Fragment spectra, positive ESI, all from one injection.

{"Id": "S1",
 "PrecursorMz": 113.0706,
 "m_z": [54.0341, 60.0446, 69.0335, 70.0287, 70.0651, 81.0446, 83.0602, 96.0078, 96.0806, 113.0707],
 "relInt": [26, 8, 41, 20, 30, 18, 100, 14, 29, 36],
 "label": ["C3H4N+ loss of C2H5NO", "C2H6NO+ loss of C3H3N", "C4H5O+ loss of CH4N2", "C3H4NO+ loss of C2H5N", "C4H8N+ loss of HNCO", "C4H5N2+ loss of CH4O", "C4H7N2+ loss of CH2O", "", "", "C5H9N2O+ precursor"]}
Assignment: Likely formula C5H8N2O ([M+H]+, ion C5H9N2O+). Confidence 0.73. tR 5.5 min.
Structure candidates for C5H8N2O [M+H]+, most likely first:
  2H-pyrimidin-1-ylmethanol, OCN1C=CC=NC1, p=13%
  not listed, p=87%

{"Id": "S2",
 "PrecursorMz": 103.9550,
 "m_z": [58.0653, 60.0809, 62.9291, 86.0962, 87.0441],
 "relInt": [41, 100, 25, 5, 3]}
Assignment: Unknown. tR 5.5 min.

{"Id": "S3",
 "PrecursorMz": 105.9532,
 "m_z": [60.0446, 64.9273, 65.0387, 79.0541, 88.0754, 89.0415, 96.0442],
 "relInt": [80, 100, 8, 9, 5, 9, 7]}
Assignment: Unknown. tR 5.5 min.

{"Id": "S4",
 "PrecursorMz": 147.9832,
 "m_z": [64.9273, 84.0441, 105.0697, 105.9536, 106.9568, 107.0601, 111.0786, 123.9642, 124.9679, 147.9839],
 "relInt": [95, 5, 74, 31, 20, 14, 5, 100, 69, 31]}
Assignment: Reads as inorganic or metal-containing ion. Confidence 0.80. tR 5.5 min.

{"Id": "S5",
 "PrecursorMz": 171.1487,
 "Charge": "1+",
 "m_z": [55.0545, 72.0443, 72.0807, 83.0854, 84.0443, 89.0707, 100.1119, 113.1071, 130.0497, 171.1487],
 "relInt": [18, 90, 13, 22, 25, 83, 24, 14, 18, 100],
 "label": ["C4H7+", "C3H6NO+ loss of C6H13N", "C4H10N+ loss of C5H9NO", "C6H11+ loss of C3H8N2O", "C4H6NO+ loss of C5H13N", "C3H9N2O+ loss of C6H10", "C6H14N+ loss of C3H5NO", "C6H13N2+ loss of C3H6O", "", "C9H19N2O+ precursor"]}
Assignment: Likely formula C9H18N2O ([M+H]+, ion C9H19N2O+). Confidence 0.81. tR 5.5 min.

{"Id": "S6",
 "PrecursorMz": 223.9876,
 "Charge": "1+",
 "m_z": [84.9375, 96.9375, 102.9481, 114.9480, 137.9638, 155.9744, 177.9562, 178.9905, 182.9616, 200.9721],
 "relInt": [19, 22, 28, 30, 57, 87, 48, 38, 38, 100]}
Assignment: Reads as inorganic or metal-containing ion. Confidence 0.80. tR 5.6 min.

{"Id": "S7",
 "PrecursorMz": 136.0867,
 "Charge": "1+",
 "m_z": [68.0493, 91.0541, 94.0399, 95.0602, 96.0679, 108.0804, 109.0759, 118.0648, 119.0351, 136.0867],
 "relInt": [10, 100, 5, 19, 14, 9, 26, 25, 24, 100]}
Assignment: Ion formula C7H10N3+; adduct and structure open. tR 5.6 min.

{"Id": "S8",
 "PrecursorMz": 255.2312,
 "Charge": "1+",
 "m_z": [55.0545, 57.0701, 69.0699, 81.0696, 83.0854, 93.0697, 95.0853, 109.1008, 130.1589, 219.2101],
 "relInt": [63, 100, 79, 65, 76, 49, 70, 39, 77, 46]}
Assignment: Losses from the precursor: 2 H2O to 219.2101. By mass alone: 109.1008 C8H13+, 95.0853 C7H11+, 83.0854 C6H11+, 81.0696 C6H9+, 69.0699 C5H9+, 57.0701 C4H9+, 55.0545 C4H7+. tR 5.7 min.

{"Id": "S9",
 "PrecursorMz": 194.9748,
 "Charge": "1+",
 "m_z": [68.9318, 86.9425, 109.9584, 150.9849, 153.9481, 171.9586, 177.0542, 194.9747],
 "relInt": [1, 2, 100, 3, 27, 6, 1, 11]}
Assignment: Reads as inorganic or metal-containing ion. Confidence 0.80. tR 5.7 min.

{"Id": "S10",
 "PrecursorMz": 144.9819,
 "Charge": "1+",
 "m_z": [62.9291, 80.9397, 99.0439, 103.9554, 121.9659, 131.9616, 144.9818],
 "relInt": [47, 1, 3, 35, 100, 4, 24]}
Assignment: Reads as inorganic or metal-containing ion. Confidence 0.80. tR 5.7 min.

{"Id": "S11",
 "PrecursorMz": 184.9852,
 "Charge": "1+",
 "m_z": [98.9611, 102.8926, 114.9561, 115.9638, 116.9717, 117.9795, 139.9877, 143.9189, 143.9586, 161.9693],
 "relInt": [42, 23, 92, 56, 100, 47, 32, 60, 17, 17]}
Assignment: Reads as inorganic or metal-containing ion. Confidence 0.80. tR 5.7 min.

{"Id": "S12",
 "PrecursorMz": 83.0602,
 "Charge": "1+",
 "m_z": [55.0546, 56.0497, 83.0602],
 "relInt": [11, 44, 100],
 "label": ["", "C3H6N+ loss of HCN", "C4H7N2+ precursor"]}
Assignment: Likely formula C4H6N2 ([M+H]+, ion C4H7N2+). This scan alone may not settle the call. Confidence 0.91. tR 5.8 min.
Structure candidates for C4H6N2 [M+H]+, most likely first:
  Fomepizole, Cc1cn[nH]c1, p=29%
  4-methylimidazole, Cc1cnc[nH]1, p=7%
  2-Methylimidazole, Cc1ncc[nH]1, p=7%
  not listed, p=57%

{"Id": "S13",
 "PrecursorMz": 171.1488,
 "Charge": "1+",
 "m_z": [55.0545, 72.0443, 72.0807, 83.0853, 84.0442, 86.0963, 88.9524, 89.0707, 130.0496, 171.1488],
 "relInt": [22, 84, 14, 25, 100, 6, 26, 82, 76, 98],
 "label": ["C4H7+", "C3H6NO+ loss of C6H13N", "C4H10N+ loss of C5H9NO", "C6H11+ loss of C3H8N2O", "C4H6NO+ loss of C5H13N", "C5H12N+ loss of C4H7NO", "", "C3H9N2O+ loss of C6H10", "", "C9H19N2O+ precursor"]}
Assignment: [M+H]+ of C9H18N2O; a weak lead is 3-Cyclohexyl-1,1-dimethylurea, CN(C)C(=O)NC1CCCCC1 or something close to it. Confidence 0.50. tR 5.8 min.
Structure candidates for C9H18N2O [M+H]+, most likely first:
  3-Cyclohexyl-1,1-dimethylurea, CN(C)C(=O)NC1CCCCC1, p=39%
  not listed, p=61%

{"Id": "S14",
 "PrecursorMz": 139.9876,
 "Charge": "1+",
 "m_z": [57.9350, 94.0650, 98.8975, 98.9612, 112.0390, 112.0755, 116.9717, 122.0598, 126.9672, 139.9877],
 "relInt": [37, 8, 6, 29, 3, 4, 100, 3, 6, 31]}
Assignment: Reads as inorganic or metal-containing ion. This scan alone may not settle the call. Confidence 0.78. tR 5.8 min.

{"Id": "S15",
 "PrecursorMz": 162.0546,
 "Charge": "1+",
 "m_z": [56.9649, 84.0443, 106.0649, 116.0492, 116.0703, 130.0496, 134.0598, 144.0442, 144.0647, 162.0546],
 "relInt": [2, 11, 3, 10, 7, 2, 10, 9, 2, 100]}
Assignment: Likely formula C9H7NO2 ([M+H]+, ion C9H8NO2+). tR 5.8 min.

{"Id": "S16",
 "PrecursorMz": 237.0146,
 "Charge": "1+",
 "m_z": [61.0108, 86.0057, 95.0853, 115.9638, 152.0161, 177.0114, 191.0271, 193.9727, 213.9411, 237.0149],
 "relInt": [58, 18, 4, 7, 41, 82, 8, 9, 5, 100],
 "label": ["C2H5S+", "C3H4NS+", "", "", "C7H6NOS+ loss of C3H3NS", "C8H5N2OS+ loss of C2H4S", "C9H7N2OS+ loss of CH2S", "", "", "C10H9N2OS2+ precursor"]}
Assignment: Tentatively 2-(4,5-dihydro-1,3-thiazol-2-yl)-1,3-benzothiazol-6-ol, Oc1ccc2nc(C3=NCCS3)sc2c1 (C10H8N2OS2, [M+H]+). Class: Benzothiazoles. Confidence 0.52. tR 5.8 min.
Structure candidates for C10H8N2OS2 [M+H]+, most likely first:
  2-(4,5-dihydro-1,3-thiazol-2-yl)-1,3-benzothiazol-6-ol, Oc1ccc2nc(C3=NCCS3)sc2c1, p=52%
  not listed, p=48%

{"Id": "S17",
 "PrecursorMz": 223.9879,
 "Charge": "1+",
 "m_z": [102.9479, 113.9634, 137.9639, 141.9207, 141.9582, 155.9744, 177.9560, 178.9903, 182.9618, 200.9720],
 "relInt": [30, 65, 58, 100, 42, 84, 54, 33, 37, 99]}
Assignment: Reads as inorganic or metal-containing ion. Confidence 0.80. tR 5.8 min.

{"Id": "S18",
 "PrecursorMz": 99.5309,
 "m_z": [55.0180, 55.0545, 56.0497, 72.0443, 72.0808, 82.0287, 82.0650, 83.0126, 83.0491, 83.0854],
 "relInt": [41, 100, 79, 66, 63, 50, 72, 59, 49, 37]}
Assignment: Unassigned. tR 5.8 min.

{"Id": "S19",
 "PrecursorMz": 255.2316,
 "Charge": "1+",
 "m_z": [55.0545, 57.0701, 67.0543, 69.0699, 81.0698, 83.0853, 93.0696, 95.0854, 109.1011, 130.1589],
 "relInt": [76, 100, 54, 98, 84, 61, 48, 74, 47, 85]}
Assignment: By mass alone: 109.1011 C8H13+, 95.0854 C7H11+, 83.0853 C6H11+, 81.0698 C6H9+, 69.0699 C5H9+, 67.0543 C5H7+, 57.0701 C4H9+, 55.0545 C4H7+. tR 5.9 min.

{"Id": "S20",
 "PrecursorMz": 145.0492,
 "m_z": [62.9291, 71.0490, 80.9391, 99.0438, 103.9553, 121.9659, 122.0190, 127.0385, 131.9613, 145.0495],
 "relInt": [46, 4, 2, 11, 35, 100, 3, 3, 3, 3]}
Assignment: Ion formula C6H9O4+; adduct and structure open. Some main peaks are unassigned, so the spectrum may be mixed. tR 5.9 min.

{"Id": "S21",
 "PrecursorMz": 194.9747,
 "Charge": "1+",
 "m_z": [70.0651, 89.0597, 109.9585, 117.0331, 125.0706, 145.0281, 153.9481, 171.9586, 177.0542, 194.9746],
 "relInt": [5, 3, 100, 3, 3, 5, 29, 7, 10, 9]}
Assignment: Reads as inorganic or metal-containing ion. This scan alone may not settle the call. Confidence 0.78. tR 5.9 min.

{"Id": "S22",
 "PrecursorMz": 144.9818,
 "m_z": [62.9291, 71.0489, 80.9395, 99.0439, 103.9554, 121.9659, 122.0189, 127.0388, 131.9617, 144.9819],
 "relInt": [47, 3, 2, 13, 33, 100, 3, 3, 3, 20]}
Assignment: Reads as inorganic or metal-containing ion. This scan alone may not settle the call. Confidence 0.78. tR 5.9 min.

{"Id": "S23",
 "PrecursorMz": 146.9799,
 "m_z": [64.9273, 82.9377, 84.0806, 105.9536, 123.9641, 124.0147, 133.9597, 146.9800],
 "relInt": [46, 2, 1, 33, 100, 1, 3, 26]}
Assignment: Reads as inorganic or metal-containing ion. Confidence 0.80. tR 5.9 min.

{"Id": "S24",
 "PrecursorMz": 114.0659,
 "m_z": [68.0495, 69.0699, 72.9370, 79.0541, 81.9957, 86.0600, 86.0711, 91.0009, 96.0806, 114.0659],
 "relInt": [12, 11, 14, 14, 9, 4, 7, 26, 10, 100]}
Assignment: Ion formula C4H8N3O+; adduct and structure open. This scan alone may not settle the call. tR 5.9 min.

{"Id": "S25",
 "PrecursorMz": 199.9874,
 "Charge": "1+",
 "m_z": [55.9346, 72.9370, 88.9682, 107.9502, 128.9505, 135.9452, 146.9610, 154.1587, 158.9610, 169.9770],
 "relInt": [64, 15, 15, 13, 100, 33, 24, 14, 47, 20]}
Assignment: Reads as inorganic or metal-containing ion. Confidence 0.80. tR 5.9 min.

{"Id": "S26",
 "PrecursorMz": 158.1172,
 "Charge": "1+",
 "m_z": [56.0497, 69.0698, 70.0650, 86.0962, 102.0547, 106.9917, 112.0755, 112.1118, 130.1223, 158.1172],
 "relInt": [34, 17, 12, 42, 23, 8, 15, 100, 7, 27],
 "label": ["C3H6N+", "C5H9+ loss of C3H7NO2", "C4H8N+ loss of C4H8O2", "C5H12N+ loss of C3H4O2", "C4H8NO2+ loss of C4H8", "", "C6H10NO+ loss of C2H6O", "C7H14N+ loss of CH2O2", "C7H16NO+ loss of CO", "C8H16NO2+ precursor"]}
Assignment: Likely formula C8H15NO2 ([M+H]+, ion C8H16NO2+). Confidence 0.86. tR 6.0 min.
Structure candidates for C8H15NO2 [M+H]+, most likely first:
  2-(ethenylamino)-4-methylpentanoic acid, C=CNC(CC(C)C)C(=O)O, p=13%
  2-methyl-4-(2-methylpropyl)-1,3-oxazolidin-5-one, CC(C)CC1NC(C)OC1=O, p=4%
  not listed, p=83%

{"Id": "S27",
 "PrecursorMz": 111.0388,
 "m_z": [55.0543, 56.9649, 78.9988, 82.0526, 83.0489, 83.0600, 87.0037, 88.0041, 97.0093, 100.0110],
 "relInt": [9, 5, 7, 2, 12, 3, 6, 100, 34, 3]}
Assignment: No annotation. tR 6.0 min.

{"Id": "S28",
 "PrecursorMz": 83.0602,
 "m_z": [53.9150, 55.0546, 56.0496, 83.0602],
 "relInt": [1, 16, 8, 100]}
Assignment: Likely formula C4H6N2 ([M+H]+, ion C4H7N2+). tR 6.0 min.

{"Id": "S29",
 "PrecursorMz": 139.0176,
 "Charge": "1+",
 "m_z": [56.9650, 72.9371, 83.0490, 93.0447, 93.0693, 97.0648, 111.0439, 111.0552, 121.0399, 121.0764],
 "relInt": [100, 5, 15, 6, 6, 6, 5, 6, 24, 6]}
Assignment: Probably not a sample metabolite as such: calcium adduct ion, CaC4H7N2O+. This scan alone may not settle the call. Confidence 0.90. tR 6.0 min.

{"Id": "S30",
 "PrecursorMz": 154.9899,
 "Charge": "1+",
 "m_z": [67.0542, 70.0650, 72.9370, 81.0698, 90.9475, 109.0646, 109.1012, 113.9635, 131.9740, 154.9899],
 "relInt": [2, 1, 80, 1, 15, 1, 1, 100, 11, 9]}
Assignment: Reads as inorganic or metal-containing ion. Confidence 0.80. tR 6.0 min.

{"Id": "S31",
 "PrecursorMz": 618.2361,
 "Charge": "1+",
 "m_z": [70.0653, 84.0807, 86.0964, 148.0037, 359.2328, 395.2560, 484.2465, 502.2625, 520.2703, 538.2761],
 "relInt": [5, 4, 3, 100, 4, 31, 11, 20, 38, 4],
 "label": ["C4H8N+", "", "", "C2H7NNaO3S+", "", "", "", "", "C26H43NNaO6S+ loss of H2O4S", ""]}
Assignment: [M+Na]+ of C26H45NO10S2; a weak lead is 3-Sulfocholyltaurine, CC(CCC(=O)NCCS(=O)(=O)O)C1CCC2C3C(O)CC4CC(OS(=O)(=O)O)CCC4(C)C3CC(O)C12C or something close to it. Class: Steroids and steroid derivatives. Confidence 0.51. tR 6.0 min.
Structure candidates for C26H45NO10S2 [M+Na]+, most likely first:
  3-Sulfocholyltaurine, CC(CCC(=O)NCCS(=O)(=O)O)C1CCC2C3C(O)CC4CC(OS(=O)(=O)O)CCC4(C)C3CC(O)C12C, p=14%
  CC(CCC(=O)NCCS(=O)(=O)O)C1CCC2C3C(OS(=O)(=O)O)CC4CC(O)CCC4(C)C3CC(O)C12C, p=9%
  CC(CCC(=O)NCCS(=O)(=O)O)C1CCC2C3C(OS(=O)(=O)O)C(O)C4CC(O)CCC4(C)C3CCC12C, p=7%
  not listed, p=70%

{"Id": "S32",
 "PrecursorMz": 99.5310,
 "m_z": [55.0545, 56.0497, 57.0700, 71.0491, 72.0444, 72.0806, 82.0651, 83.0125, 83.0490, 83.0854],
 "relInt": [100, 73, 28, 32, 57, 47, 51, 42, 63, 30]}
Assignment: No annotation. tR 6.0 min.

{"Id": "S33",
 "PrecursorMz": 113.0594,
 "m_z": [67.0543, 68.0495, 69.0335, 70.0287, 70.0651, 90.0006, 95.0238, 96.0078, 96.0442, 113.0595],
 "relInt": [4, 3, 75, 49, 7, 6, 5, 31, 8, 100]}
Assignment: Ion formula C6H9O2+; adduct and structure open. tR 6.0 min.

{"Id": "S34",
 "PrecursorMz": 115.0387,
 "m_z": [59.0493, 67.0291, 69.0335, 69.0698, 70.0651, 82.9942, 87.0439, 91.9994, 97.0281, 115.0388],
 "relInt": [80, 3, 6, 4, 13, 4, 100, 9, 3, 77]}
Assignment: Losses from the precursor: CO to 87.0439. By mass alone: 87.0439 C4H7O2+, 69.0335 C4H5O+, 59.0493 C3H7O+. tR 6.0 min.

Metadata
Organism or sample type: Mus musculus
Instrument: Q Exactive
Material: stomach tissue
Method: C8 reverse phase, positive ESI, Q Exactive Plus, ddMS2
Dataset: Mice GIMap Stomach Positive
